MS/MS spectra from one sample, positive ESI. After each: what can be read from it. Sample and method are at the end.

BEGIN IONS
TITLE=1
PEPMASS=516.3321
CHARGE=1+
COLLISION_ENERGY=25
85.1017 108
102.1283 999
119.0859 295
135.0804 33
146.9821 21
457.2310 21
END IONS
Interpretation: Candidate ion formulas, none certain: C30H46NO6+ 0.88. Assuming C30H46NO6+: main product ions: 119.0859 C9H11+, 102.1283 C6H16N+, 85.1017 C6H13+. Elutes at 1.3 min.

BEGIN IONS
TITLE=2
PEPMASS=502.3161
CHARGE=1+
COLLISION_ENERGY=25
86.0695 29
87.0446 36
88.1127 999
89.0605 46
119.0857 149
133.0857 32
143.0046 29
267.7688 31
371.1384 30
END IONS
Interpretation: Ion formula probably C29H44NO6+. The call may need more than this one scan. Elutes at 1.3 min.
Peaks: 119.0857: C9H11+

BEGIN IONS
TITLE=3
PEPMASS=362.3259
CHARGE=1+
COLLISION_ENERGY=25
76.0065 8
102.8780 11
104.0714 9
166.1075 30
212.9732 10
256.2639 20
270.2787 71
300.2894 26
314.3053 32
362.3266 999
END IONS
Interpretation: Ion formula probably C20H44NO4+. Elutes at 1.3 min.

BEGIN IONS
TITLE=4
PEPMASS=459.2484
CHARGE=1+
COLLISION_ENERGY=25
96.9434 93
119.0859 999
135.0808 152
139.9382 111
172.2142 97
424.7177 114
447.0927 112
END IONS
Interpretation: Small ions: 135.0808 C9H11O+, 119.0859 C9H11+. Candidate ion formulas, none certain: C21H41NaO7P+ 0.29; C25H35N2O6+ 0.10. Elutes at 1.3 min.

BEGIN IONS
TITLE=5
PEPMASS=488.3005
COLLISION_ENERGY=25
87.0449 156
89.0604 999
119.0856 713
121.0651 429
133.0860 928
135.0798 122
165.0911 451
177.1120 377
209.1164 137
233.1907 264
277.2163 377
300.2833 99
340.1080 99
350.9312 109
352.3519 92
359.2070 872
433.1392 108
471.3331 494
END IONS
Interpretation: Ion formula probably C28H42NO6+. The spectrum may be mixed. Elutes at 1.3 min.
Peaks: 87.0449: C4H7O2+; 119.0856: C9H11+; 121.0651: C8H9O+; 165.0911: C10H13O2+; 233.1907: C16H25O+

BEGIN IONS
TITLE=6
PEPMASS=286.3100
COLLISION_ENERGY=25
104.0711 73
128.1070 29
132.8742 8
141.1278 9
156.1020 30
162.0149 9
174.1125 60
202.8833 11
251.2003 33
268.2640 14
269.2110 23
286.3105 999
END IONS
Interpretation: Ion formula probably C18H40NO+. This scan alone may not settle the call. The spectrum may be mixed. Elutes at 1.4 min.

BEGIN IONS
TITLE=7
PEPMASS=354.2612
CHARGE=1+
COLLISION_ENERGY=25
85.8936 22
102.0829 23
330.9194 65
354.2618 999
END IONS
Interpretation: Ion formula probably C18H37NNaO4+. This ion alone may not settle the call. Elutes at 1.4 min.

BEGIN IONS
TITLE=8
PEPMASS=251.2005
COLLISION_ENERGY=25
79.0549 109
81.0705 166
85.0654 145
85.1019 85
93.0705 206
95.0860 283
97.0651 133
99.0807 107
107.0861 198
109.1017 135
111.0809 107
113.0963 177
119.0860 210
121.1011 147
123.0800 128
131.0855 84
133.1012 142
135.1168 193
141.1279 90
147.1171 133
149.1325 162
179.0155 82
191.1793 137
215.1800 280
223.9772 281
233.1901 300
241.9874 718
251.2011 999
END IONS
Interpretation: The ion is C16H27O2+. Elutes at 1.4 min.
Peaks: 79.0549: C6H7+; 81.0705: C6H9+; 85.0654: C5H9O+; 85.1019: C6H13+; 93.0705: C7H9+; 95.0860: C7H11+; 97.0651: C6H9O+; 99.0807: C6H11O+; 107.0861: C8H11+; 109.1017: C8H13+; 111.0809: C7H11O+; 113.0963: C7H13O+; 119.0860: C9H11+; 121.1011: C9H13+; 131.0855: C10H11+; 133.1012: C10H13+; 135.1168: C10H15+; 141.1279: C9H17O+; 147.1171: C11H15+; 149.1325: C11H17+; 215.1800: C16H23+; 251.2011: C16H27O2+ (precursor)

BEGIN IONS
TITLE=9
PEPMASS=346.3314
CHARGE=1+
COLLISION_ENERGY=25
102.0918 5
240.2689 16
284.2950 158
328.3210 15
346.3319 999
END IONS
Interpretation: The ion is C20H44NO3+. Elutes at 1.4 min.

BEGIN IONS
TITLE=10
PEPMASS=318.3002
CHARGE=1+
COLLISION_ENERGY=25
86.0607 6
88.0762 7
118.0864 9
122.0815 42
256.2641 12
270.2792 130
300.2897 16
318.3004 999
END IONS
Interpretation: The ion is C18H40NO3+. Elutes at 1.4 min.

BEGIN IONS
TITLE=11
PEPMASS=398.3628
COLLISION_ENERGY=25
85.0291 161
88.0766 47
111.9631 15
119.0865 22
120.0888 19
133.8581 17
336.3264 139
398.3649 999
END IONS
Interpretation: Ion formula probably C24H48NO3+. Elutes at 1.4 min.
Ranked candidates for C24H47NO3 [M+H]+: CCCCCC=CCC=CCCCCCCCCN(CCO)CCOCCO: 16%; none of these: 84%
Peaks: 85.0291: C4H5O2+; 88.0766: C4H10NO+; 119.0865: C9H11+; 398.3649: C24H48NO3+ (precursor)

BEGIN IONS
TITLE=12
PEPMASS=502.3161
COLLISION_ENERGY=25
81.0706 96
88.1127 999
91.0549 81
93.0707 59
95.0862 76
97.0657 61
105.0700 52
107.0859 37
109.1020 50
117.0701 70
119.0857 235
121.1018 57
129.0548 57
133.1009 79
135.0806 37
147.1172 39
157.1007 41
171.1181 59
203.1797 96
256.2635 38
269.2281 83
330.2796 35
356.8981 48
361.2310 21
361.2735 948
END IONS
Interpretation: Ion formula probably C29H44NO6+. The call may need more than this one scan. The spectrum may be mixed. Elutes at 1.5 min.
Peaks: 81.0706: C6H9+; 91.0549: C7H7+; 93.0707: C7H9+; 95.0862: C7H11+; 97.0657: C6H9O+; 105.0700: C8H9+; 109.1020: C8H13+; 117.0701: C9H9+; 119.0857: C9H11+; 121.1018: C9H13+; 129.0548: C6H9O3+; 133.1009: C10H13+; 171.1181: C13H15+; 203.1797: C15H23+; 269.2281: C20H29+

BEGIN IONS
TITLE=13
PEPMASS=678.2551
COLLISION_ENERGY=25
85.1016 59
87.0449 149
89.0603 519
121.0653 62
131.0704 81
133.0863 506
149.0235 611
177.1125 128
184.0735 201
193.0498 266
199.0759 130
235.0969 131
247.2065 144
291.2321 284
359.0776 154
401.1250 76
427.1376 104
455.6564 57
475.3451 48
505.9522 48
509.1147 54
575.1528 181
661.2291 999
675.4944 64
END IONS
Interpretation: Ion formula probably C36H40NO12+. Elutes at 1.5 min.
Ranked candidates for C36H36O12 [M+NH4]+: CC1(C)COC(=O)c2ccc(cc2)C(=O)OCCOC(=O)c2ccc(cc2)C(=O)OCC(C)(C)COC(=O)c2ccc(cc2)C(=O)OC1 (in silico): 6%; CC1(C)COC(=O)c2cccc(c2)C(=O)OCCOC(=O)c2cccc(c2)C(=O)OCC(C)(C)COC(=O)c2cccc(c2)C(=O)OC1 (in silico): 5%; none of these: 89%
Peaks: 85.1016: C6H13+; 87.0449: C4H7O2+; 89.0603: C4H9O2+; 121.0653: C8H9O+; 131.0704: C6H11O3+; 133.0863: C6H13O3+; 149.0235: C8H5O3+; 177.1125: C8H17O4+; 184.0735: C9H12O4+•; 193.0498: C10H9O4+; 199.0759: C13H11O2+; 235.0969: C13H15O4+; 247.2065: C17H27O+; 359.0776: C18H15O8+; 401.1250: C21H21O8+; 661.2291: C36H37O12+

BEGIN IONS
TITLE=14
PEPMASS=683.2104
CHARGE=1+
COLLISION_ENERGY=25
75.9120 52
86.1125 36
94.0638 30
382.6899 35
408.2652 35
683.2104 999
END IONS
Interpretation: Ion formula probably C36H36NaO12+. This ion alone may not settle the call. Elutes at 1.5 min.

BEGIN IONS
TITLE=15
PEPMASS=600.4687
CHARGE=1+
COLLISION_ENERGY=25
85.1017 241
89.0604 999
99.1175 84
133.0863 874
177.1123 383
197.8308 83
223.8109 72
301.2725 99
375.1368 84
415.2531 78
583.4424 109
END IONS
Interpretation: Likely Polidocanol, CCCCCCCCCCCCOCCOCCOCCOCCOCCOCCOCCOCCOCCO or a close isomer (C30H62O10, [M+NH4]+). Elutes at 1.5 min.
Ranked candidates for C30H62O10 [M+NH4]+: Polidocanol, CCCCCCCCCCCCOCCOCCOCCOCCOCCOCCOCCOCCOCCO: 83%; none of these: 17%
Peaks: 85.1017: C6H13+; 89.0604: C4H9O2+; 99.1175: C7H15+; 133.0863: C6H13O3+; 177.1123: C8H17O4+

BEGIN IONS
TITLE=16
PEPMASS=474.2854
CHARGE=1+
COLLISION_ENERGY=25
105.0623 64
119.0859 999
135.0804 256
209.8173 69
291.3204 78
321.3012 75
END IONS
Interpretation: Ion formula probably C27H40NO6+. Elutes at 1.5 min.
Peaks: 119.0859: C9H11+; 135.0804: C9H11O+

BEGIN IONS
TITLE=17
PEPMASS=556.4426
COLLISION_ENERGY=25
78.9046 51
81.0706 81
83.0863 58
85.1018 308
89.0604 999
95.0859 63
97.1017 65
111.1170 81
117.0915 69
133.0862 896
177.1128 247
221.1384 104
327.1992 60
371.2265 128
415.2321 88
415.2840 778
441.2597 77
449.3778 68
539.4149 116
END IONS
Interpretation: Tentatively Octaethylene glycol monododecyl ether, CCCCCCCCCCCCOCCOCCOCCOCCOCCOCCOCCOCCO or a related isomer (C28H58O9, [M+NH4]+). Elutes at 1.5 min.
Ranked candidates for C28H58O9 [M+NH4]+: Octaethylene glycol monododecyl ether, CCCCCCCCCCCCOCCOCCOCCOCCOCCOCCOCCOCCO: 54%; none of these: 46%
Peaks: 81.0706: C6H9+; 83.0863: C6H11+; 85.1018: C6H13+; 89.0604: C4H9O2+; 95.0859: C7H11+; 97.1017: C7H13+; 111.1170: C8H15+; 117.0915: C6H13O2+; 133.0862: C6H13O3+; 177.1128: C8H17O4+

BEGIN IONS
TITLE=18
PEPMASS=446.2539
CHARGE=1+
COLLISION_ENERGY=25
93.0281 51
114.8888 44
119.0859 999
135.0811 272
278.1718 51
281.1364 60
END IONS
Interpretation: C25H36NO6+; most likely C25H32O6 as [M+NH4]+. No structure assigned. Elutes at 1.6 min.
Ranked candidates for C25H32O6 [M+NH4]+: Cc1ccc(C2OC(C(O)CO)C3OC(c4ccc(C)c(C)c4)OC(C)C3O2)cc1C: 13%; Cc1ccc(C2OC3COC(c4ccc(C(C)C)cc4)OC3C(C(O)CO)O2)cc1C: 9%; Cc1ccc(C2OCC3OC(c4ccc(C(C)C)cc4)OC(C(O)CO)C3O2)cc1C: 5%; none of these: 73%
Peaks: 119.0859: C9H11+; 135.0811: C9H11O+

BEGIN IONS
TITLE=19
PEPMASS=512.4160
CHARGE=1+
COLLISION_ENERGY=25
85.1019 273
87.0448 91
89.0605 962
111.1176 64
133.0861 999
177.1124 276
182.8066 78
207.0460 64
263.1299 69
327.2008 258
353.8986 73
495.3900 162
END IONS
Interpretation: Tentatively Dodecylheptaglycol, CCCCCCCCCCCCOCCOCCOCCOCCOCCOCCOCCO or a related isomer (C26H54O8, [M+NH4]+). Likely class: Organooxygen compounds. Elutes at 1.6 min.
Ranked candidates for C26H54O8 [M+NH4]+: Dodecylheptaglycol, CCCCCCCCCCCCOCCOCCOCCOCCOCCOCCOCCO: 69%; none of these: 31%
Peaks: 85.1019: C6H13+; 87.0448: C4H7O2+; 89.0605: C4H9O2+; 111.1176: C8H15+; 133.0861: C6H13O3+; 177.1124: C8H17O4+; 495.3900: C26H55O8+

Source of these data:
Acquired on: Thermo Q Exactive Orbitrap
This injection: run type: pooled QC; method: positive ion mode; sample source: Renal cancer cells (RCC4) Factor Value[Ion; material: Renal cancer cells (RCC4); chromatography: Reversed phase; ACQUITY UPLC CSH C18 (150 x 2.1mm,1.7um)
Dataset: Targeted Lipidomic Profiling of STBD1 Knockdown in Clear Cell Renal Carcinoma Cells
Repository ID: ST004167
